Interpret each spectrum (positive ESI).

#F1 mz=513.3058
70.0656 / 7021 C4H8N+
72.0812 / 5107 C4H10N+
84.0812 / 442 C5H10N+
86.0966 / 1839 C5H12N+
104.0529 / 508
110.0714 / 540 C5H8N3+
120.0808 / 509 C8H10N+
129.1023 / 563 C6H13N2O+
158.0928 / 2029 C6H12N3O2+
186.0876 / 2541 C7H12N3O3+
195.1131 / 1865 C10H15N2O2+
203.0820 / 2282 C11H11N2O2+
212.1398 / 2315 C10H18N3O2+
226.1186 / 1190 C10H16N3O3+
229.1550 / 9999 C11H21N2O3+
230.1578 / 1243
268.1292 / 613 C12H18N3O4+
285.1555 / 3130 C12H21N4O4+
Annotation?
Likely formula C23H40N6O7 ([M+H]+, ion C23H41N6O7+). A better scan would help confirm this. RT = 2.2 min.
Chance of each structure for C23H40N6O7 [M+H]+: CCC(C)C(NC(=O)C1CCCN1C(=O)C(NC(=O)C(C)NC(=O)C(N)CC(N)=O)C(C)C)C(=O)O (in silico), p=0.07; CC(C)CC(NC(=O)C1CCCN1C(=O)C(NC(=O)C(C)NC(=O)C(N)CC(N)=O)C(C)C)C(=O)O (in silico), p=0.03; other, p=0.90

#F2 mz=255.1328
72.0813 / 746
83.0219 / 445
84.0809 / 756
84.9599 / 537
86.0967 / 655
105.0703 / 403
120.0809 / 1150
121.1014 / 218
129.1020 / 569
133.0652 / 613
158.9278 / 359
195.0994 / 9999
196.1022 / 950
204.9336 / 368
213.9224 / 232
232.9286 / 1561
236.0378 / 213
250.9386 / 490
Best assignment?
Best ion formula, uncertain: C12H19N2O4+. This spectrum alone may not be enough to confirm it. Some main peaks are unassigned, so the spectrum may be mixed. RT = 2.2 min

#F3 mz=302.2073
69.0703 / 458 C5H9+
70.0655 / 297
75.0557 / 1311 C2H7N2O+
86.0966 / 9999 C5H12N+
87.0999 / 574
132.1021 / 1612 C6H14NO2+
139.0391 / 268
143.1181 / 9735 C7H15N2O+
144.1217 / 765
165.0185 / 461 C8H5O4+
171.1131 / 2688 C8H15N2O2+
172.1167 / 236
183.0291 / 566
189.1237 / 760 C8H17N2O3+
What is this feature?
Tentatively Gly-Leu-Ile, CCC(C)C(NC(=O)C(CC(C)C)NC(=O)CN)C(=O)O or a related isomer (C14H27N3O4, [M+H]+). RT = 2.2 min.
Chance of each structure for C14H27N3O4 [M+H]+: Gly-Ile-Ile, CCC(C)C(NC(=O)C(NC(=O)CN)C(C)CC)C(=O)O, p=0.17; Gly-Leu-Ile, CCC(C)C(NC(=O)C(CC(C)C)NC(=O)CN)C(=O)O, p=0.05; Gly-Ile-Leu, CCC(C)C(NC(=O)CN)C(=O)NC(CC(C)C)C(=O)O, p=0.04; other, p=0.74

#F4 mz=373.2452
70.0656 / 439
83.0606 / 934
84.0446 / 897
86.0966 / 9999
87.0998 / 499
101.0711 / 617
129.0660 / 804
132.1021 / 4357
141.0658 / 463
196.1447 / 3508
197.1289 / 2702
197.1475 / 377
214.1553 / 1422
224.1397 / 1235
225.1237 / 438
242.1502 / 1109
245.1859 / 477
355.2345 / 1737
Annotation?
Mass differences fit H2O to 355.2345. Fragments with one fitting formula: 101.0711 C4H9N2O+, 86.0966 C5H12N+, 84.0446 C4H6NO+, 83.0606 C4H7N2+. Formula candidates: C17H33N4O5+ (94% of fragment height). RT = 2.2 min

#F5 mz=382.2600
56.0501 / 852
70.0656 / 4001
72.0812 / 4323
74.0605 / 1190
84.0446 / 1643
84.0810 / 2981
86.0967 / 9003
102.0551 / 987
110.0716 / 1246
120.0810 / 3398
129.1025 / 2369
130.0864 / 939
132.1022 / 980
136.0759 / 1149
173.1290 / 1312
203.0816 / 857
364.2495 / 1205 C21H34NO4+ loss of H2O
382.2607 / 9999 C21H36NO5+ (precursor)
What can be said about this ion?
Best ion formula, uncertain: C21H36NO5+. This ion alone may not settle the call. RT = 2.2 min

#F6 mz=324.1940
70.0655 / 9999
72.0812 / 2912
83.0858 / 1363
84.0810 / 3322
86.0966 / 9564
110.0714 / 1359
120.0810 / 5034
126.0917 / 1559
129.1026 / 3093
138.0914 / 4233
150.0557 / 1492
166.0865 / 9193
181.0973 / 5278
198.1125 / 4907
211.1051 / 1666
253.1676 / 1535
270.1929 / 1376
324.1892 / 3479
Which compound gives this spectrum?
Fragments with one fitting formula: 120.0810 C8H10N+, 86.0966 C5H12N+, 84.0810 C5H10N+, 83.0858 C6H11+, 72.0812 C4H10N+, 70.0655 C4H8N+. RT = 2.2 min

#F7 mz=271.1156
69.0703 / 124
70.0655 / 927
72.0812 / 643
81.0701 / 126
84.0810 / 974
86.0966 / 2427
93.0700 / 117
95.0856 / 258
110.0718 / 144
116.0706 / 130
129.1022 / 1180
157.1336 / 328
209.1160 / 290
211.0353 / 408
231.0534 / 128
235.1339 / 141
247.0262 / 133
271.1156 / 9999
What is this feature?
Fragments with one fitting formula: 116.0706 C5H10NO2+, 95.0856 C7H11+, 86.0966 C5H12N+, 84.0810 C5H10N+, 81.0701 C6H9+, 72.0812 C4H10N+, 70.0655 C4H8N+, 69.0703 C5H9+. RT = 2.2 min

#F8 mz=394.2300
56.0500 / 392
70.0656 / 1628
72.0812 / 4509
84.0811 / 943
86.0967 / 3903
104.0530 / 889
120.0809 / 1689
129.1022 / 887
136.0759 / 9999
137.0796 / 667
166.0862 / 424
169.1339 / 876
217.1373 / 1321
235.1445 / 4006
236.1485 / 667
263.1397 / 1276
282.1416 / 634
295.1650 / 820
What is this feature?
Fragments with one fitting formula: 120.0809 C8H10N+, 86.0967 C5H12N+, 84.0811 C5H10N+, 72.0812 C4H10N+, 70.0656 C4H8N+. RT = 2.2 min

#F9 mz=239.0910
59.0498 / 465 C3H7O+
86.0968 / 456
89.0599 / 690 C4H9O2+
105.0337 / 505 C7H5O+
119.0854 / 685 C9H11+
135.0807 / 1496 C9H11O+
137.0598 / 696 C8H9O2+
147.0805 / 2036 C10H11O+ loss of C2H4O4
149.0964 / 473 C10H13O+ loss of C2H2O4
151.0756 / 890 C9H11O2+ loss of C3H4O3
163.0755 / 651 C10H11O2+ loss of C2H4O3
175.0759 / 468 C11H11O2+ loss of CH2O2 + H2O
193.0861 / 9999 C11H13O3+ loss of CH2O2
194.0897 / 1135
197.0810 / 562 C10H13O4+ loss of C2H2O
208.0983 / 593
217.1031 / 422
239.0903 / 3667 C12H15O5+ (precursor)
What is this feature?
Likely formula C12H14O5 ([M+H]+, ion C12H15O5+). A better scan would help confirm this. RT = 2.2 min

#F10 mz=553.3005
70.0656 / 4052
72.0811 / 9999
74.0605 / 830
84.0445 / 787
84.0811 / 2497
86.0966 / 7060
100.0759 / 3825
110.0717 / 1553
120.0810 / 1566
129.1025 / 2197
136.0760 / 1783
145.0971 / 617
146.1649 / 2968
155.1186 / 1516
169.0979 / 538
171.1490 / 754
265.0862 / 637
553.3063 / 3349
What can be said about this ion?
Fragments with one fitting formula: 155.1186 C8H15N2O+, 146.1649 C7H20N3+, 120.0810 C8H10N+, 86.0966 C5H12N+, 84.0811 C5H10N+, 84.0445 C4H6NO+, 74.0605 C3H8NO+, 72.0811 C4H10N+, 70.0656 C4H8N+. RT = 2.2 min

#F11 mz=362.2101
56.0501 / 1752 C3H6N+
57.0704 / 4072 C4H9+
60.0450 / 1405 C2H6NO+
70.0656 / 9267 C4H8N+
72.0812 / 8158 C4H10N+
84.0811 / 2651 C5H10N+
86.0967 / 9999 C5H12N+
104.0530 / 5917
120.0811 / 4668 C8H10N+
129.1025 / 3864 C6H13N2O+
149.0235 / 3752 C8H5O3+
155.1182 / 6855 C8H15N2O+
169.1342 / 1676 C9H17N2O+
197.1273 / 1571 C10H17N2O2+
203.1214 / 7026
217.1383 / 2060
231.1167 / 2409 C18H15+
263.1396 / 5341 C14H19N2O3+ loss of C5H9NO
Best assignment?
Likely formula C19H27N3O4 ([M+H]+, ion C19H28N3O4+). RT = 2.2 min.
Chance of each structure for C19H27N3O4 [M+H]+: Pro-Phe-Val, CC(C)C(NC(=O)C(Cc1ccccc1)NC(=O)C1CCCN1)C(=O)O, p=0.09; Phe-Pro-Val, CC(C)C(NC(=O)C1CCCN1C(=O)C(N)Cc1ccccc1)C(=O)O, p=0.03; other, p=0.88

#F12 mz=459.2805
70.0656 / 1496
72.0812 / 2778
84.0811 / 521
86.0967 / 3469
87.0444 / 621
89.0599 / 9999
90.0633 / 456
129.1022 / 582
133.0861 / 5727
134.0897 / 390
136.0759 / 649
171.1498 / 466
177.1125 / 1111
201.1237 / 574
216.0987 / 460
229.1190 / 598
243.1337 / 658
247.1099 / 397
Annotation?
Fragments with one fitting formula: 89.0599 C4H9O2+, 87.0444 C4H7O2+, 86.0967 C5H12N+, 84.0811 C5H10N+, 72.0812 C4H10N+, 70.0656 C4H8N+. RT = 2.3 min

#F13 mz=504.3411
70.0656 / 2556
72.0812 / 2568
74.0605 / 1367
84.0810 / 1451
86.0967 / 5361
89.0599 / 9999 C4H9O2+
110.0712 / 757
120.0810 / 1592
129.1024 / 2507
133.0861 / 8500 C6H13O3+
145.0972 / 1026
173.0922 / 892
173.1284 / 1938
177.1127 / 2492 C8H17O4+
182.0808 / 1590 C9H12NO3+
201.1241 / 1048
459.2795 / 1899 C20H43O11+ loss of C2H7N
504.3347 / 882 C22H50NO11+ (precursor)
What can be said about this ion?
Best ion formula, uncertain: C22H50NO11+. RT = 2.3 min

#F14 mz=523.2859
70.0655 / 9999 C4H8N+
72.0812 / 5463 C4H10N+
74.0604 / 1177 C3H8NO+
84.0445 / 1705 C4H6NO+
84.0810 / 2644 C5H10N+
86.0967 / 7768 C5H12N+
101.0711 / 519 C4H9N2O+
102.0549 / 498 C4H8NO2+
104.0527 / 469
110.0714 / 651 C5H8N3+
120.0811 / 4482 C8H10N+
129.1024 / 2776 C6H13N2O+
136.0760 / 4248 C8H10NO+
228.1351 / 480
230.1136 / 2273 C9H16N3O4+
263.1391 / 2092
362.1264 / 579
523.2875 / 652 C22H40N6NaO7+ (precursor)
Best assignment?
Best ion formula, uncertain: C22H40N6NaO7+. This ion alone may not settle the call. RT = 2.3 min

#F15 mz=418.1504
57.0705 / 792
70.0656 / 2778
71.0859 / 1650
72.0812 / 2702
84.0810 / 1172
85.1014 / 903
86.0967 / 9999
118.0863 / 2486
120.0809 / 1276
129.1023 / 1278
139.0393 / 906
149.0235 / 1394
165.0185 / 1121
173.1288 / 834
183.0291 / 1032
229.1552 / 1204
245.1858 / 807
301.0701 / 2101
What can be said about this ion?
Fragments with one fitting formula: 120.0809 C8H10N+, 118.0863 C5H12NO2+, 86.0967 C5H12N+, 85.1014 C6H13+, 84.0810 C5H10N+, 72.0812 C4H10N+, 71.0859 C5H11+, 70.0656 C4H8N+, 57.0705 C4H9+. RT = 2.3 min

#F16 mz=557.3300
70.0655 / 8144 C4H8N+
72.0811 / 1671 C4H10N+
84.0446 / 3410 C4H6NO+
84.0811 / 846 C5H10N+
86.0966 / 4597 C5H12N+
87.0555 / 810 C3H7N2O+
101.0710 / 9921 C4H9N2O+
129.1026 / 1065 C6H13N2O+
132.1020 / 1317 C6H14NO2+
136.0759 / 1047 C8H10NO+
147.0586 / 930
173.1285 / 5825 C8H17N2O2+
181.0973 / 781 C9H13N2O2+
201.1233 / 2915 C9H17N2O3+
229.1548 / 9999 C11H21N2O3+
230.1584 / 737
297.1204 / 850 C12H17N4O5+
329.1800 / 1187
What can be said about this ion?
Likely formula C25H44N6O8 ([M+H]+, ion C25H45N6O8+). RT = 2.3 min

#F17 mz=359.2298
56.0500 / 1691 C3H6N+
61.0111 / 797
70.0655 / 2568 C4H8N+
72.0812 / 1285 C4H10N+
84.0809 / 1193 C5H10N+
86.0966 / 9999 C5H12N+
104.0529 / 2423
107.0492 / 911 C7H7O+
120.0809 / 841 C8H10N+
129.1023 / 2101 C6H13N2O+
132.1020 / 1058 C6H14NO2+
143.1180 / 2112 C7H15N2O+
183.1129 / 986 C9H15N2O2+
189.1238 / 708 C8H17N2O3+
200.1396 / 2502 C9H18N3O2+
201.1231 / 652 C9H17N2O3+
228.1343 / 1131 C10H18N3O3+
229.1559 / 829 C11H21N2O3+
Annotation?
Tentatively Asn-Leu-Ile, CCC(C)C(NC(=O)C(CC(C)C)NC(=O)C(N)CC(N)=O)C(=O)O or a related isomer (C16H30N4O5, [M+H]+). A better scan would help confirm this. RT = 2.3 min

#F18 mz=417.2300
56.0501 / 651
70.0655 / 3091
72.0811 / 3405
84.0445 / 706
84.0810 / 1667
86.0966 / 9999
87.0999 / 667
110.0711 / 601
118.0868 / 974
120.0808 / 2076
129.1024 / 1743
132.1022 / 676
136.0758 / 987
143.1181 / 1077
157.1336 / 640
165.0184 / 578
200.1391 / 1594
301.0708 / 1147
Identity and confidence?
Fragments with one fitting formula: 120.0808 C8H10N+, 118.0868 C5H12NO2+, 86.0966 C5H12N+, 84.0810 C5H10N+, 84.0445 C4H6NO+, 72.0811 C4H10N+, 70.0655 C4H8N+, 56.0501 C3H6N+. RT = 2.3 min

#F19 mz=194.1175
58.0657 / 1538 C3H8N+
59.0496 / 1609 C3H7O+
81.0700 / 2727 C6H9+
89.0598 / 4123
93.0700 / 2619 C7H9+
95.0494 / 1566 C6H7O+ loss of C5H9NO
95.0858 / 1638 C7H11+ loss of C4H5NO2
105.0699 / 2090 C8H9+ loss of C3H7NO2
107.0856 / 2247 C8H11+ loss of C3H5NO2
121.1013 / 1994 C9H13+ loss of C2H3NO2
123.0916 / 3081
131.0858 / 1673 C10H11+ loss of CH5NO2
133.1011 / 4179 C10H13+ loss of CH3NO2
135.0439 / 3134 C8H7O2+ loss of C3H9N
149.0961 / 1767 C10H13O+ loss of CH3NO
170.9732 / 1671
177.0911 / 1522 C11H13O2+ loss of NH3
194.1175 / 9999 C11H16NO2+ (precursor)
Best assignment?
Likely formula C11H15NO2 ([M+H]+, ion C11H16NO2+). RT = 2.3 min.
Chance of each structure for C11H15NO2 [M+H]+: 3,4-Methylenedioxy-N-methylamphetamine (MDMA), CNC(C)Cc1ccc2c(c1)OCO2, p=0.06; spiro[bicyclo[2.2.1]heptane-2,3'-piperidine]-2',6'-dione, O=C1CCC2(CC3CCC2C3)C(=O)N1, p=0.05; 2-oxa-4-azatetracyclo[6.3.1.16,10.01,5]tridecan-3-one, O=C1NC2C3CC4CC(C3)CC2(C4)O1, p=0.05; other, p=0.84

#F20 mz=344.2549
69.0703 / 205
70.0655 / 560 C4H8N+
72.0811 / 4270 C4H10N+
84.0809 / 208
86.0966 / 9999 C5H12N+
87.0999 / 504
132.1020 / 292
185.1650 / 8334 C10H21N2O+
186.1685 / 974
199.1805 / 294
213.1599 / 3066 C11H21N2O2+
214.1633 / 421
230.1585 / 265
245.1859 / 629 C12H25N2O3+ loss of C5H9NO
What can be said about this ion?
Tentatively Val-Leu-Ile, CCC(C)C(NC(=O)C(CC(C)C)NC(=O)C(N)C(C)C)C(=O)O or a related isomer (C17H33N3O4, [M+H]+). Class: Polypeptides. RT = 2.3 min.
Chance of each structure for C17H33N3O4 [M+H]+: Val-Ile-Ile, CCC(C)C(NC(=O)C(NC(=O)C(N)C(C)C)C(C)CC)C(=O)O, p=0.06; Val-Ile-Leu, CCC(C)C(NC(=O)C(N)C(C)C)C(=O)NC(CC(C)C)C(=O)O, p=0.04; Val-Leu-Ile, CCC(C)C(NC(=O)C(CC(C)C)NC(=O)C(N)C(C)C)C(=O)O, p=0.03; other, p=0.87

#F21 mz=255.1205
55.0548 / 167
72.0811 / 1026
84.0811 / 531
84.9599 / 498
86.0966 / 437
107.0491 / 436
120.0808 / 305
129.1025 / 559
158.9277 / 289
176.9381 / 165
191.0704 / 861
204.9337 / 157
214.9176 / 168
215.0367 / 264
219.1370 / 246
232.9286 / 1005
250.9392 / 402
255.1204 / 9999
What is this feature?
Fragments with one fitting formula: 120.0808 C8H10N+, 86.0966 C5H12N+, 84.0811 C5H10N+, 72.0811 C4H10N+, 55.0548 C4H7+. RT = 2.3 min

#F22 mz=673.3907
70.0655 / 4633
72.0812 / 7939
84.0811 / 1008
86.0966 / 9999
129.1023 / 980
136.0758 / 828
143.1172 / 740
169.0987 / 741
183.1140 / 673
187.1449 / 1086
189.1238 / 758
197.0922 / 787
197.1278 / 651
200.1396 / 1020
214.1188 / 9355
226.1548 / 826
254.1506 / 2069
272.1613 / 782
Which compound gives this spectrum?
Fragments with one fitting formula: 86.0966 C5H12N+, 84.0811 C5H10N+, 72.0812 C4H10N+, 70.0655 C4H8N+. RT = 2.3 min

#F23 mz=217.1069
55.0547 / 1124 C4H7+
83.0493 / 1549 C5H7O+
83.0858 / 566 C6H11+
89.0598 / 1351 C4H9O2+
101.0597 / 2192 C5H9O2+
107.0857 / 1422 C8H11+
111.0441 / 7284 C6H7O2+
111.0804 / 591 C7H11O+
112.0474 / 562
129.0548 / 2276 C6H9O3+ loss of C4H8O2
153.0912 / 1750 C9H13O2+ loss of CH2O2 + H2O
155.0704 / 9999 C8H11O3+ loss of C2H6O2
156.0740 / 896
173.0810 / 9501 C8H13O4+ loss of C2H4O
174.0844 / 1113
181.0858 / 1586 C10H13O3+ loss of 2 H2O
199.0965 / 1814 C10H15O4+ loss of H2O
217.1070 / 7953 C10H17O5+ (precursor)
Which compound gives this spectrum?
Tentatively Lactone G (AA-DEG), O=C1CCCCC(=O)OCCOCCO1 or a related isomer (C10H16O5, [M+H]+). RT = 2.3 min.
Chance of each structure for C10H16O5 [M+H]+: Lactone G (AA-DEG), O=C1CCCCC(=O)OCCOCCO1, p=0.49; other, p=0.51

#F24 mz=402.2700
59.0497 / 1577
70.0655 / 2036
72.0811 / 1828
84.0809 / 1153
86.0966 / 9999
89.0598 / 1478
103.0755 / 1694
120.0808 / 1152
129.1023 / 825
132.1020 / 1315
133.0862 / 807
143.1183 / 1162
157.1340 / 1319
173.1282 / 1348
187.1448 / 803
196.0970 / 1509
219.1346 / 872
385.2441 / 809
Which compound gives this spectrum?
Fragments with one fitting formula: 120.0808 C8H10N+, 89.0598 C4H9O2+, 86.0966 C5H12N+, 84.0809 C5H10N+, 72.0811 C4H10N+, 70.0655 C4H8N+, 59.0497 C3H7O+. RT = 2.3 min

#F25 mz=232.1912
56.9654 / 2320
67.0546 / 1529 C5H7+
69.0702 / 1660 C5H9+
72.0812 / 2193 C4H10N+
79.0544 / 1701 C6H7+
81.0701 / 2232 C6H9+
86.0966 / 1695 C5H12N+
93.0700 / 2409 C7H9+
95.0855 / 4548 C7H11+
105.0699 / 2068 C8H9+
107.0855 / 2981 C8H11+
121.1012 / 6035 C9H13+
131.0858 / 2308
149.0965 / 5161
167.1066 / 3264
196.1697 / 9174 C12H22NO+ loss of 2 H2O
214.1803 / 9999 C12H24NO2+ loss of H2O
232.1910 / 6420 C12H26NO3+ (precursor)
What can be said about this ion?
Likely formula C12H25NO3 ([M+H]+, ion C12H26NO3+). RT = 2.3 min

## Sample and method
Sample origin: Rattus norvegicus
Instrument: Q Exactive
Preparation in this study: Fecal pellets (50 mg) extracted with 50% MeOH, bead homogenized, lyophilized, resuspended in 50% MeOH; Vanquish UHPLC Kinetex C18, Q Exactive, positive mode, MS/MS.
Material: feces
Study: ONR RatStudy
